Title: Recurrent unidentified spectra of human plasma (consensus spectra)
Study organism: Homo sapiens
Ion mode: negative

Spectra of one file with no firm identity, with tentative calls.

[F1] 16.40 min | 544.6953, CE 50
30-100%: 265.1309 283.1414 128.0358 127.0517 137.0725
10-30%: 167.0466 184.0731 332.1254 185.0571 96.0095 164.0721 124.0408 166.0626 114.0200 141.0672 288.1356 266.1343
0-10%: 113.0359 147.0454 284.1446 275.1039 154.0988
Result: Fragments with one fitting formula: 127.0517 C5H7N2O2-, 124.0408 C6H6NO2-, 96.0095 C4H2NO2-.

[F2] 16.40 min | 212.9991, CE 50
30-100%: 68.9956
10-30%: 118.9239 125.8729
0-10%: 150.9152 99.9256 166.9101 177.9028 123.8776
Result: Composition C4H3F6O3-; not identified further. This scan alone may not settle the call. Estimated probability 0.92.

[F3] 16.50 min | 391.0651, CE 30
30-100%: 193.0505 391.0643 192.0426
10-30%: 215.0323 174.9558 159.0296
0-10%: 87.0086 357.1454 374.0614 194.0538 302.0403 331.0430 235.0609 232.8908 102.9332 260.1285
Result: Losses from the precursor: C6H8O6 to 215.0323. Fragments with one fitting formula: 159.0296 C6H7O5-, 87.0086 C3H3O3-.

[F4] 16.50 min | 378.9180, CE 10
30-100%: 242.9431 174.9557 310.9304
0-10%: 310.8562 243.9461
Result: Reads as inorganic or metal-containing ion. Estimated probability 0.80.

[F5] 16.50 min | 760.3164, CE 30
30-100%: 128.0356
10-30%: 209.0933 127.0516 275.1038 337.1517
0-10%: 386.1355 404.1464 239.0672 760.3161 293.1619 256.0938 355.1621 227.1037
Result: Fragments with one fitting formula: 128.0356 C5H6NO3-, 127.0516 C5H7N2O2-.

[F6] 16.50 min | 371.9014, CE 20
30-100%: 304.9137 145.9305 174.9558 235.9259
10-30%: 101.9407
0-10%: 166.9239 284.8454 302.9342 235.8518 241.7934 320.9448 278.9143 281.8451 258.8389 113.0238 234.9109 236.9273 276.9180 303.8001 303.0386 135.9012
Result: Reads as inorganic or metal-containing ion. Estimated probability 0.80.

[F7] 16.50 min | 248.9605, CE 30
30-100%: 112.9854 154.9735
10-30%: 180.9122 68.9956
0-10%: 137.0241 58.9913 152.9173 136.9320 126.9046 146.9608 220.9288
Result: Reads as inorganic or metal-containing ion. Estimated probability 0.80.

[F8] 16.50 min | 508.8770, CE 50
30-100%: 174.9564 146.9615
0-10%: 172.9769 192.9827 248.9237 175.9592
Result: Reads as inorganic or metal-containing ion. Estimated probability 0.80.

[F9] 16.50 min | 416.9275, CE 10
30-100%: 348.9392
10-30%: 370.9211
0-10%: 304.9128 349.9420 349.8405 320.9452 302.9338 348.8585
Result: Reads as inorganic or metal-containing ion. Estimated probability 0.65.

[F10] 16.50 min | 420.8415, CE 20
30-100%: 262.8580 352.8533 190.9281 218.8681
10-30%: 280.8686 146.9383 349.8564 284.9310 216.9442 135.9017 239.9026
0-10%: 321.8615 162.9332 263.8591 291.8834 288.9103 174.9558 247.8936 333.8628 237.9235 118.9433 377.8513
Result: Reads as inorganic or metal-containing ion. Estimated probability 0.80.

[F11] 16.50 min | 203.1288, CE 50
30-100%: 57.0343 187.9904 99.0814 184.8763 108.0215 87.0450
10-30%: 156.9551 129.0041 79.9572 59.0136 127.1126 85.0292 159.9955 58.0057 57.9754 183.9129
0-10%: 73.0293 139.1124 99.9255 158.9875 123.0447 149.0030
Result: Fragments: 99.0814 C6H11O-, 87.0450 C4H7O2-, 59.0136 C2H3O2-, 57.0343 C3H5O-. Composition C10H19O4-; not identified further.

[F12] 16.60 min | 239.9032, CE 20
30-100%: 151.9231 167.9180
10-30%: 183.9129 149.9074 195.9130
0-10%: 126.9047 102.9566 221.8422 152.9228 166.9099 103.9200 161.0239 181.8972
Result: Reads as inorganic or metal-containing ion. Estimated probability 0.80.

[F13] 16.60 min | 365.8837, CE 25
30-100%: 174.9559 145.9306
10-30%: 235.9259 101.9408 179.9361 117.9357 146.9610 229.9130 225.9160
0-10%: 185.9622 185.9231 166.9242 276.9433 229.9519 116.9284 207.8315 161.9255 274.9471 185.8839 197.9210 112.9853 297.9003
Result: Reads as inorganic or metal-containing ion. Estimated probability 0.80.

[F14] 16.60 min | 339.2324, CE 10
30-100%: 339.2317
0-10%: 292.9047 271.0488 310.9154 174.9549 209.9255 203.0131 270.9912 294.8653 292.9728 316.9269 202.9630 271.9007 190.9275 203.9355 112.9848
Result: Composition C23H31O2-; not identified further. This scan alone may not settle the call.

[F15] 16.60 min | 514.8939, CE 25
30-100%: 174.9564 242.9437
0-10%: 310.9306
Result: Reads as inorganic or metal-containing ion. Estimated probability 0.80.
